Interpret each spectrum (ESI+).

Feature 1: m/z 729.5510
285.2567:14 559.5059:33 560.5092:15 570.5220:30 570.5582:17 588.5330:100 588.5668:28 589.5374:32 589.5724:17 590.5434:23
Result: A weak lead: PE-Cer 38:3;O3, C40H77N2O7P, [M+H]+. Estimated probability 0.83. It comes off at 17.9 min.
Annotated peaks: 588.5330 C38H70NO3+; 570.5582 C39H72NO+; 570.5220 C38H68NO2+; 285.2567 C21H33+

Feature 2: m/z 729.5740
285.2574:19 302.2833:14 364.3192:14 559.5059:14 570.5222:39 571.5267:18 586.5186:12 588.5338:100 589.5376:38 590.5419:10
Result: Ranked ion formulas (unconfirmed): C44H77N2O6+ 0.30. It comes off at 16.4 min.

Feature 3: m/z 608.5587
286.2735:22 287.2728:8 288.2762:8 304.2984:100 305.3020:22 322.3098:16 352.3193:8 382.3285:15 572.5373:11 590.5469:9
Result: Probably Cer 38:2;O3, C38H73NO4, as [M+H]+. Estimated probability 0.89. It comes off at 19.9 min.
Annotated peaks: 590.5469 C38H72NO3+ (loss of H2O); 572.5373 C38H70NO2+ (loss of 2 H2O); 382.3285 C23H44NO3+; 352.3193 C22H42NO2+; 322.3098 C21H40NO+; 304.2984 C21H38N+; 287.2728 C21H35+; 286.2735 C17H36NO2+

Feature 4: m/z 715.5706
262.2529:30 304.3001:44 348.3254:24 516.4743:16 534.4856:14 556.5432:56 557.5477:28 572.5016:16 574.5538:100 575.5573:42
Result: A weak lead: PE-Cer 38:2;O2, C40H79N2O6P, [M+H]+. Estimated probability 0.50. It comes off at 19.5 min.
Annotated peaks: 574.5538 C38H72NO2+; 572.5016 C37H66NO3+; 556.5432 C38H70NO+; 534.4856 C34H64NO3+; 348.3254 C23H42NO+; 304.3001 C21H38N+; 262.2529 C18H32N+

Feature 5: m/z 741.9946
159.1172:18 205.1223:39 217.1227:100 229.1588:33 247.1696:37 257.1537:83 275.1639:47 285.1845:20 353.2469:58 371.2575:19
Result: Low-mass fragments fit 159.1172 C12H15+. It comes off at 15.6 min.

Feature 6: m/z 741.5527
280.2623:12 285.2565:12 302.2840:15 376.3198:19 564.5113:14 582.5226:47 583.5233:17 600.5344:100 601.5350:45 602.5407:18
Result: Ion formula probably C41H78N2O7P+. Estimated probability 0.61. It comes off at 18.0 min.
Annotated peaks: 600.5344 C39H70NO3+; 582.5226 C39H68NO2+; 376.3198 C24H42NO2+; 302.2840 C21H36N+; 285.2565 C21H33+; 280.2623 C18H34NO+

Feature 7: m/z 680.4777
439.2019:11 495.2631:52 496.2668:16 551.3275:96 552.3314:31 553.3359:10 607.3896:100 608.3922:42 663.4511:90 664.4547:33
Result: Tentatively Tris(2,4-di-tert-butylphenyl)phosphate, CC(C)(C)c1ccc(OP(=O)(Oc2ccc(C(C)(C)C)cc2C(C)(C)C)Oc2ccc(C(C)(C)C)cc2C(C)(C)C)c(C(C)(C)C)c1 (C42H63O4P, [M+NH4]+). Estimated probability 0.69. It comes off at 19.5 min.
Annotated peaks: 663.4511 C42H64O4P+ (loss of NH3); 607.3896 C38H56O4P+ (loss of C4H11N); 551.3275 C34H48O4P+; 495.2631 C30H40O4P+; 439.2019 C26H32O4P+
Possible structures for C42H63O4P [M+NH4]+ (probability): Tris(2,4-di-tert-butylphenyl)phosphate, CC(C)(C)c1ccc(OP(=O)(Oc2ccc(C(C)(C)C)cc2C(C)(C)C)Oc2ccc(C(C)(C)C)cc2C(C)(C)C)c(C(C)(C)C)c1 (0.69); tris(3,5-ditert-butylphenyl) phosphate, CC(C)(C)c1cc(OP(=O)(Oc2cc(C(C)(C)C)cc(C(C)(C)C)c2)Oc2cc(C(C)(C)C)cc(C(C)(C)C)c2)cc(C(C)(C)C)c1 (0.04); other (0.27)

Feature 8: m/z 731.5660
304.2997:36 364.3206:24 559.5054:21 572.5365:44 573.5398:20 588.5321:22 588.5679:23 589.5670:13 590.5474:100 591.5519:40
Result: A weak lead: PE-Cer 38:2;O3, C40H79N2O7P, [M+H]+. Estimated probability 0.53. It comes off at 19.3 min.
Annotated peaks: 590.5474 C38H72NO3+; 588.5679 C39H74NO2+; 364.3206 C23H42NO2+; 304.2997 C21H38N+

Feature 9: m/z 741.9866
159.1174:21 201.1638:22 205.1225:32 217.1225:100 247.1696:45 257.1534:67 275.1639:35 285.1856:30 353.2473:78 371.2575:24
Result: Low-mass fragments fit 159.1174 C12H15+. It comes off at 15.6 min.

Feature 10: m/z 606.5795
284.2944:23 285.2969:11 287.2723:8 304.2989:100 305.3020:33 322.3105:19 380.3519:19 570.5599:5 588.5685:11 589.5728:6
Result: Probably Cer 39:2;O2, C39H75NO3, as [M+H]+. Estimated probability 0.81. It comes off at 20.2 min.
Annotated peaks: 588.5685 C39H74NO2+ (loss of H2O); 570.5599 C39H72NO+ (loss of 2 H2O); 380.3519 C24H46NO2+; 322.3105 C21H40NO+; 304.2989 C21H38N+; 287.2723 C21H35+; 284.2944 C18H38NO+

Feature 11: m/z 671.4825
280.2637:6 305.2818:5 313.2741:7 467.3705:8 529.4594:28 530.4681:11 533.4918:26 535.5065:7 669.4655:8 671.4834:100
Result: Ion formula probably C37H69NO7P+. The selected precursor is its M+1 isotope peak. Estimated probability 0.59. It comes off at 19.0 min.

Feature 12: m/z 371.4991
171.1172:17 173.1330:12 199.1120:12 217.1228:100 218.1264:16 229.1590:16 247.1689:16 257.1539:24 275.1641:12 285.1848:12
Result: Low-mass fragments fit 171.1172 C13H15+. It comes off at 15.6 min.

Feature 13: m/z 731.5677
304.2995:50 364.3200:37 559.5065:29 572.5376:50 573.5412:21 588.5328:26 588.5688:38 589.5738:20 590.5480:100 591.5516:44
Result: A weak lead: PE-Cer 38:2;O3, C40H79N2O7P, [M+H]+. Estimated probability 0.53. It comes off at 18.6 min.
Annotated peaks: 590.5480 C38H72NO3+; 588.5688 C39H74NO2+; 588.5328 C38H70NO3+; 572.5376 C38H70NO2+; 364.3200 C23H42NO2+; 304.2995 C21H38N+

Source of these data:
Species: Sorangium cellulosum
MS platform: maXis 4G
This injection: extract: culture extract; medium: M medium; strain: So ceGT47; method: auto-MS2
Data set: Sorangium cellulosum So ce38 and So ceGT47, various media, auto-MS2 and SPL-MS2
